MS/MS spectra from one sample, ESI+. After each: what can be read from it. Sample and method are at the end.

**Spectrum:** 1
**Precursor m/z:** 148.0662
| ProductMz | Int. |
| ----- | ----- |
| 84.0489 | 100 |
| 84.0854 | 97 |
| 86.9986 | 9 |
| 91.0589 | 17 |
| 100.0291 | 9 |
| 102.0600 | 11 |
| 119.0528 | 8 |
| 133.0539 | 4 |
Precursor loses CH2O2 to 102.0600, CH2O2 + H2O to 84.0489. No confident formula. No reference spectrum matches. Observed at 32 s.

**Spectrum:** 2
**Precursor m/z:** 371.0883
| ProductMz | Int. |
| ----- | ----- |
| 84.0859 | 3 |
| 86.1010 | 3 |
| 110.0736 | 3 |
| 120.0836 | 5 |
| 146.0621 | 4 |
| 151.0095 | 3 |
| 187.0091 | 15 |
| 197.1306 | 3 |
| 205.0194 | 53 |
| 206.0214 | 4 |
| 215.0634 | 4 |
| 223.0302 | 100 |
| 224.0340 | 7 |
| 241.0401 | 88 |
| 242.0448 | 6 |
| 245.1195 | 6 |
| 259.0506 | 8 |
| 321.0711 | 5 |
Ranked ion formulas (unconfirmed): C16H17F2N2O4S+ (score 0.12, explains 92%). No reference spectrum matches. Observed at 204 s.

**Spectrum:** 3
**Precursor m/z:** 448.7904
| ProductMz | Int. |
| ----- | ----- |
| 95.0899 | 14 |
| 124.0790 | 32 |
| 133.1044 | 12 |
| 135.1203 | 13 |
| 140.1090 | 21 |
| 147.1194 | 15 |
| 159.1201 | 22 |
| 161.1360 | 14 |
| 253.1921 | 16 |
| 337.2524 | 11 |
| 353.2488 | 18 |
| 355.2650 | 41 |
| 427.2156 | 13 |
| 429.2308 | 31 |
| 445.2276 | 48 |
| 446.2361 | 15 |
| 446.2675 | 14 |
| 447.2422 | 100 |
No confident formula. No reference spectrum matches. Observed at 316 s.

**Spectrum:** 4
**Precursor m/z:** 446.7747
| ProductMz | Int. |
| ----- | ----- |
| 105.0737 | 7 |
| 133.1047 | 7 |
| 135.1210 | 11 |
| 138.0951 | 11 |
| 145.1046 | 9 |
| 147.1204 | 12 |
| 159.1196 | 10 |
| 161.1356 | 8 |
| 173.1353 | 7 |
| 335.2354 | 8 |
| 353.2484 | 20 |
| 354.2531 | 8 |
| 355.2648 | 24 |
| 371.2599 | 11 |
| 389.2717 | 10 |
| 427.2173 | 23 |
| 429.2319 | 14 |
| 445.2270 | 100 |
No confident formula. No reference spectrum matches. Observed at 325 s.

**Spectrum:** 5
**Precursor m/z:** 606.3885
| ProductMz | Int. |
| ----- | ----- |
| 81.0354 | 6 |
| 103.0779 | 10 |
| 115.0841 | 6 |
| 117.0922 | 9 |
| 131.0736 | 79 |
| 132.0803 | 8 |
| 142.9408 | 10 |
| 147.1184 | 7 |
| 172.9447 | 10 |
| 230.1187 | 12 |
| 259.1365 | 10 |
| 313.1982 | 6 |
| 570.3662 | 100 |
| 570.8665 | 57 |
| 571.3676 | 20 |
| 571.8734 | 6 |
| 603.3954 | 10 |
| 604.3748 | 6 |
Precursor loses 2 H2O to 570.3662. No confident formula. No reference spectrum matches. Observed at 423 s.

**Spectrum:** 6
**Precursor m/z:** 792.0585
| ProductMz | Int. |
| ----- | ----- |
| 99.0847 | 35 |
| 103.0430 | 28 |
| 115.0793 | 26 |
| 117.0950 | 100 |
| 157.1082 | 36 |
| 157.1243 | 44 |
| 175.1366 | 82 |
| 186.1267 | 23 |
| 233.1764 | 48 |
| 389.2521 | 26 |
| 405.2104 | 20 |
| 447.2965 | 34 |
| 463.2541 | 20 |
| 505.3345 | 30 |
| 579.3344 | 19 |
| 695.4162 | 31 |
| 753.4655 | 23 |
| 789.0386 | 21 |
No confident formula. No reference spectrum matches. Observed at 525 s.

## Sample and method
Organism or sample type: Mus musculus
Mass spectrometer: impact
Study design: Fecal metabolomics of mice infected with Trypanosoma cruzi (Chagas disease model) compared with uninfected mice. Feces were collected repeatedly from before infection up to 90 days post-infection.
Latitude and longitude as deposited: 32.84 N, 117.26 W
Material: feces
Method: LC-MS C18 positive ESI, maXis Impact
Extract: 50% methanol
Treatment: Trypanosoma cruzi infection (CL+Luc)
Infection phase: post
Time: day 3 post-infection
Health: Chagas disease (infected)
